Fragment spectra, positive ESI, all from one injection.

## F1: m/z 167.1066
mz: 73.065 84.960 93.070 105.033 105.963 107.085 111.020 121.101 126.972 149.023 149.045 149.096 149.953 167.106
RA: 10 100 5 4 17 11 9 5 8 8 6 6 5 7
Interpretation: Low-mass fragments fit 121.101 C9H13+, 107.085 C8H11+, 93.070 C7H9+. RT 325 s.

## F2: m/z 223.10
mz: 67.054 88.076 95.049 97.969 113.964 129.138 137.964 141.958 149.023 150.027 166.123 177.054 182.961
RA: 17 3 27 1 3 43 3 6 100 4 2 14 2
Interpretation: Low-mass fragments fit 67.054 C5H7+. RT 328 s.

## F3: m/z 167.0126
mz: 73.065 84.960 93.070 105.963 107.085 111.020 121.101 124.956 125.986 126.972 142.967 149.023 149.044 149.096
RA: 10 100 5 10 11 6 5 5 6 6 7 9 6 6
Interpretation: Unknown. RT 330 s.

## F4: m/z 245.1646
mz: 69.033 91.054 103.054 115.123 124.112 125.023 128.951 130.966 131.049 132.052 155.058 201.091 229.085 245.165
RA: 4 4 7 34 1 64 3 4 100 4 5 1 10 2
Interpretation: Low-mass fragments fit 103.054 C8H7+. RT 330 s.

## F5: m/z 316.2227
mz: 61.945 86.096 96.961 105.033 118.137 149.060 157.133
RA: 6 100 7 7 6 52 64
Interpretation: Low-mass fragments fit 86.096 C5H12N+. Possible markers: 86.096 (leucine or isoleucine immonium). RT 330 s.

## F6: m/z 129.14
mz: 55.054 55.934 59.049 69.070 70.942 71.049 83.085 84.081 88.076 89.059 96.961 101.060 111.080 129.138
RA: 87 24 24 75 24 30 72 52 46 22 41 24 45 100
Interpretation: Low-mass fragments fit 84.081 C5H10N+, 83.085 C6H11+, 69.070 C5H9+, 55.054 C4H7+. Possible markers: 84.081 (lysine or pipecolate immonium). RT 336 s.

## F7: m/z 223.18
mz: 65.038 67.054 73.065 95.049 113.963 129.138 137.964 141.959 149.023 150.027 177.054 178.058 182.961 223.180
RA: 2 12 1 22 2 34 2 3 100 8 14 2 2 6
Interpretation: Low-mass fragments fit 129.138 C7H17N2+, 67.054 C5H7+. RT 337 s.

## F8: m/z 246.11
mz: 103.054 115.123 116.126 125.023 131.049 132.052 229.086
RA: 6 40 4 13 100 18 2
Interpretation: Low-mass fragments fit 115.123 C6H15N2+, 103.054 C8H7+. RT 339 s.

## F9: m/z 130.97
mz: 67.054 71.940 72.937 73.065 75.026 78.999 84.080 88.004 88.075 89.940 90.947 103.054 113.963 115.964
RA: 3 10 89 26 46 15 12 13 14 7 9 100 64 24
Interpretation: No annotation. RT 343 s.

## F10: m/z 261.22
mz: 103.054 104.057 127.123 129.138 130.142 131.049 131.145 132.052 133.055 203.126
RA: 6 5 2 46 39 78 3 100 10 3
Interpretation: Low-mass fragments fit 103.054 C8H7+. RT 345 s.

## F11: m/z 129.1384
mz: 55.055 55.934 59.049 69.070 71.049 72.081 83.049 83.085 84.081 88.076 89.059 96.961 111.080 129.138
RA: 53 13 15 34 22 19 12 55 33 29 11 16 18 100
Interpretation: Low-mass fragments fit 84.081 C5H10N+, 83.085 C6H11+, 72.081 C4H10N+, 69.070 C5H9+, 55.055 C4H7+. Possible markers: 84.081 (lysine or pipecolate immonium). RT 347 s.

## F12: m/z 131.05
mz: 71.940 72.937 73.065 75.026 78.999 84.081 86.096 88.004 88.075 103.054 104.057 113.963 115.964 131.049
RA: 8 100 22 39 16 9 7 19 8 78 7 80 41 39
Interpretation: Low-mass fragments fit 103.054 C8H7+, 84.081 C5H10N+. RT 348 s.

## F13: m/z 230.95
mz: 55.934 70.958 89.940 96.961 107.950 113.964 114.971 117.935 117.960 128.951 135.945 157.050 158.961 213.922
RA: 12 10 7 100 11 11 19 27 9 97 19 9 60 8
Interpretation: Reads as inorganic or metal-containing ion. RT 350 s.

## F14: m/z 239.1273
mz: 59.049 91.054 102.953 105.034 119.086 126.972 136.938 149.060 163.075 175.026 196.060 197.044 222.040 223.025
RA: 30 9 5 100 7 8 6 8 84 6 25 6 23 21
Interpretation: Low-mass fragments fit 119.086 C9H11+, 91.054 C7H7+, 59.049 C3H7O+. RT 350 s.

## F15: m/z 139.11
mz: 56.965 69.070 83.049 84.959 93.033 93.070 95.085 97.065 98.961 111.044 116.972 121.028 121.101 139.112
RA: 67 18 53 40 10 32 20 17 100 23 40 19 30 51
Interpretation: Low-mass fragments fit 121.101 C9H13+, 95.085 C7H11+, 93.070 C7H9+, 69.070 C5H9+. RT 357 s.

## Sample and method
The study covers: Bacteria, Fungi
MS platform: Q Exactive Plus
Method: reverse phase LC-MS/MS, Q Exactive Plus
Extract: ethanol swab extract
Material: surface swab extract (ethanol) of wetted wood coupon
Project: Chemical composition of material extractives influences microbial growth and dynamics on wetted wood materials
